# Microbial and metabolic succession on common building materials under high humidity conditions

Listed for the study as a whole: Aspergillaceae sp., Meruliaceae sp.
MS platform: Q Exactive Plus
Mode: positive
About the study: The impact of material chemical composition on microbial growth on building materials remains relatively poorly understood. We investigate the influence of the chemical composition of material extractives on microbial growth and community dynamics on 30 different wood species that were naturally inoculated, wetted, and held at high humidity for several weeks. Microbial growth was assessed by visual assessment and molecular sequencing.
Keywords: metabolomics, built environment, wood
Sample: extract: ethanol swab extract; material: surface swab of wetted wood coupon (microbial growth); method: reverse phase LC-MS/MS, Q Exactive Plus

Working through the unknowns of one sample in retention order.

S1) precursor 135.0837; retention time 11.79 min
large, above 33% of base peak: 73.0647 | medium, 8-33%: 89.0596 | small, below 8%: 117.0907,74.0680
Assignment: Likely formula C6H14OS ([M+H]+, ion C6H15OS+).

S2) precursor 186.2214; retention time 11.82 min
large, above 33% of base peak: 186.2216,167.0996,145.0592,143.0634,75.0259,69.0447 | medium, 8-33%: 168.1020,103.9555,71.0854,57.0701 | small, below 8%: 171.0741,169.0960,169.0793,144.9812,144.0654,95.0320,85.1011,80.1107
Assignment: Tentative composition C12H28N+. A better scan would help confirm this. Much of the strong signal is not assigned to this ion.

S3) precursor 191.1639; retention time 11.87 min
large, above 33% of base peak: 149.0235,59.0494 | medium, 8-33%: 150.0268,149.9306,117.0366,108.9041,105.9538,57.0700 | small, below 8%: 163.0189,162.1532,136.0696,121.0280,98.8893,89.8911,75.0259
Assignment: Likely formula C10H22O3 ([M+H]+, ion C10H23O3+). Class: Organooxygen compounds. A better scan would help confirm this.

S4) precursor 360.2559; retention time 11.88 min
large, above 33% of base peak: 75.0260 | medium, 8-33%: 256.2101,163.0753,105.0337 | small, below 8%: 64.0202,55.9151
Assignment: Likely formula C19H37NO3S ([M+H]+, ion C19H38NO3S+).

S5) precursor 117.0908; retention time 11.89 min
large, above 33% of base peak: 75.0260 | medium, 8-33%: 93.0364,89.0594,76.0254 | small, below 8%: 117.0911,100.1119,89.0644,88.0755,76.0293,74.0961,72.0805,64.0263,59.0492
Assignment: Neutral losses: C2H4 to 89.0594. Ion formula C6H13O2+; adduct and structure open. A better scan would help confirm this. Much of the strong signal is not assigned to this ion.

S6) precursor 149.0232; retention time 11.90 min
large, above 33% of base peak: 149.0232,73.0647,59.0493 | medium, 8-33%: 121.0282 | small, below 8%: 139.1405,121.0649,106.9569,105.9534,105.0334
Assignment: Neutral losses: CO to 121.0282. Ion formula C8H5O3+; adduct and structure open. May be an in-source fragment.

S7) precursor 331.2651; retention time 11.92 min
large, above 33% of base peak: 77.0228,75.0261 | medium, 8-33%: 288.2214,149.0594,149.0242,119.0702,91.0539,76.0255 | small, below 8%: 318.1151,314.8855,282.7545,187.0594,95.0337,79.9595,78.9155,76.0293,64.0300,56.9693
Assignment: Low-mass fragments fit 119.0702 C5H11O3+, 91.0539 C7H7+, 77.0228 C2H5O3+. Often a marker: 91.0539 (benzyl or tropylium); isomers are possible.

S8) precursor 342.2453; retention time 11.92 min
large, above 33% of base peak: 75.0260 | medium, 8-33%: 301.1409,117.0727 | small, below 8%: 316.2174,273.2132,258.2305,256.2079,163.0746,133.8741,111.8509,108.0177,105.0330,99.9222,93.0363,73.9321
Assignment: Tentative composition C19H36NO2S+. This ion alone may not settle the call.

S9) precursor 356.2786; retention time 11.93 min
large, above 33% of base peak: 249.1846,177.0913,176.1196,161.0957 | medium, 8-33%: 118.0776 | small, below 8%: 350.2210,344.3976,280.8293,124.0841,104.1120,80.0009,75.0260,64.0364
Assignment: [M+NH4]+ of C20H34O4; best candidate, uncertain: 1,4-bis(2-tert-butylperoxypropan-2-yl)benzene, CC(C)(C)OOC(C)(C)c1ccc(C(C)(C)OOC(C)(C)C)cc1.
Possible structures for C20H34O4 [M+NH4]+ (probability): 1,4-bis(2-tert-butylperoxypropan-2-yl)benzene, CC(C)(C)OOC(C)(C)c1ccc(C(C)(C)OOC(C)(C)C)cc1: 0.55 | other: 0.45

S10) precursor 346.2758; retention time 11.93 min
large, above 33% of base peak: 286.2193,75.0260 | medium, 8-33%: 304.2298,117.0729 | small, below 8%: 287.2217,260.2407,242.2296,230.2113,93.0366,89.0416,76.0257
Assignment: Neutral losses: C3H6 to 304.2298. Formula candidates: C19H40NO2S+ 0.42.

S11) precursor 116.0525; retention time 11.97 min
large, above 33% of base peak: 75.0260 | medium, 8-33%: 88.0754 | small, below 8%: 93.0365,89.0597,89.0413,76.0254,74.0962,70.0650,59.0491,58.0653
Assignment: Tentative composition C5H10NS+.

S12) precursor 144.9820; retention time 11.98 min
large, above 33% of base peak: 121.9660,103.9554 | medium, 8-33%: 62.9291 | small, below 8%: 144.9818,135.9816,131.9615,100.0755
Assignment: Likely inorganic or metal-containing ion.

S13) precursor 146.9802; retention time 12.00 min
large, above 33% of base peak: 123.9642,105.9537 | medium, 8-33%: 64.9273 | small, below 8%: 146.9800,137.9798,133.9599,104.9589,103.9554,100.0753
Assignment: Likely inorganic or metal-containing ion. A better scan would help confirm this.

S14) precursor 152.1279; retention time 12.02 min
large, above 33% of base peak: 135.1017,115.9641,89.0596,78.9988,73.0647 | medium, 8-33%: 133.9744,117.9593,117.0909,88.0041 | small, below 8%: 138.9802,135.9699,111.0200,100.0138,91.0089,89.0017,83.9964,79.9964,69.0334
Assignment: Neutral losses: NH3 to 135.1017, H2O + NH3 to 117.0909. [M+NH4]+ of C6H14O3; best candidate, uncertain: 2-(2-Ethoxyethoxy)ethanol, CCOCCOCCO. Class: Organooxygen compounds.
Possible structures for C6H14O3 [M+NH4]+ (probability): 2-(2-Ethoxyethoxy)ethanol, CCOCCOCCO: 0.67 | other: 0.33

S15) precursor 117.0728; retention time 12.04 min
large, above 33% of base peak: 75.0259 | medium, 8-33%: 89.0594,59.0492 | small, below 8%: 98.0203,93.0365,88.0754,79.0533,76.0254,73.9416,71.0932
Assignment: Neutral losses: C3H6 to 75.0259. Formula candidates: C6H13S+ 0.16.

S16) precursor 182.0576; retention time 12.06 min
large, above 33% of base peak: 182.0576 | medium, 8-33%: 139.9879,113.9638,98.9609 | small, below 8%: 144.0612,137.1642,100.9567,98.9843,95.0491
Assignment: Likely inorganic or metal-containing ion.

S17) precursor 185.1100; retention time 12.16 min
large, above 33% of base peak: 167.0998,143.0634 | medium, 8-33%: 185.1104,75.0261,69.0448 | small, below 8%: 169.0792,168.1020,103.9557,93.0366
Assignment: Neutral losses: H2O to 167.0998, C3H6 to 143.0634. Low-mass fragments fit 69.0448 C3H5N2+.

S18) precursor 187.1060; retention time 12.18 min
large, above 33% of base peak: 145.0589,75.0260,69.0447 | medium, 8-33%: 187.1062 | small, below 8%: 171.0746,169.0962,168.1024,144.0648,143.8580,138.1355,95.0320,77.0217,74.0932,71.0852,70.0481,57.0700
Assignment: Neutral losses: C3H6 to 145.0589. Low-mass fragments fit 69.0447 C3H5N2+, 57.0700 C4H9+.

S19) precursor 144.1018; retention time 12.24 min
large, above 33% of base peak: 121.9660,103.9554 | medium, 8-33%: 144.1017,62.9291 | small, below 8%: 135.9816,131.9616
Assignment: Tentative composition C7H14NO2+. Much of the strong signal is not assigned to this ion.

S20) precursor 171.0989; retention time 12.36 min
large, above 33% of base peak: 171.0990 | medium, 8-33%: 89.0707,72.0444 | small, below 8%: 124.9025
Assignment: Ion formula C7H16NaO3+; adduct and structure open. This ion alone may not settle the call.

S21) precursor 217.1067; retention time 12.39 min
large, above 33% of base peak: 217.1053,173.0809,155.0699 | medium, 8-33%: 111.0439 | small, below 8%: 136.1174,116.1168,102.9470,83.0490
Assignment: Likely formula C10H16O5 ([M+H]+, ion C10H17O5+).
Possible structures (probability): Lactone G (AA-DEG), O=C1CCCCC(=O)OCCOCCO1 as [M+H]+: 0.30 | bis(2-hydroxyethyl) hexanedioate, O=C(CCCCC(=O)OCCO)OCCO as [M+H-H2O]+: 0.17 | other: 0.53

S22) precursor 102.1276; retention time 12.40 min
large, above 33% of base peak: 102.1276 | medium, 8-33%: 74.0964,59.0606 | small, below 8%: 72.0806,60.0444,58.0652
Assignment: Neutral losses: C2H4 to 74.0964. Ion formula C6H16N+; adduct and structure open.

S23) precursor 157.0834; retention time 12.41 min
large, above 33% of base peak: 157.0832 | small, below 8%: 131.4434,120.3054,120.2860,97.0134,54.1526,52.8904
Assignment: Ion formula C6H14NaO3+; adduct and structure open. This ion alone may not settle the call.

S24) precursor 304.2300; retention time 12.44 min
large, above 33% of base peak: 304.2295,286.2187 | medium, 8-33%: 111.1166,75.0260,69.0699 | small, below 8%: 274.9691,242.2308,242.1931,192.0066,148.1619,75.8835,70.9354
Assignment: Neutral losses: H2O to 286.2187. Tentative composition C16H34NO2S+. A better scan would help confirm this.
Possible structures for C16H33NO2S [M+H]+ (probability): 4-[[methyl(9-sulfanylnonyl)amino]methyl]oxan-4-ol, CN(CCCCCCCCCS)CC1(O)CCOCC1: 0.18 | other: 0.82

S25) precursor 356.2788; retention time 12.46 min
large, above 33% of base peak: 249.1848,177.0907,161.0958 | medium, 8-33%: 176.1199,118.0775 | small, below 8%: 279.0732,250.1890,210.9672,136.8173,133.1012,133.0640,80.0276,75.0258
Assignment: [M+NH4]+ of C20H34O4; best candidate, uncertain: 1,4-bis(2-tert-butylperoxypropan-2-yl)benzene, CC(C)(C)OOC(C)(C)c1ccc(C(C)(C)OOC(C)(C)C)cc1.
Possible structures for C20H34O4 [M+NH4]+ (probability): 1,4-bis(2-tert-butylperoxypropan-2-yl)benzene, CC(C)(C)OOC(C)(C)c1ccc(C(C)(C)OOC(C)(C)C)cc1: 0.56 | other: 0.44
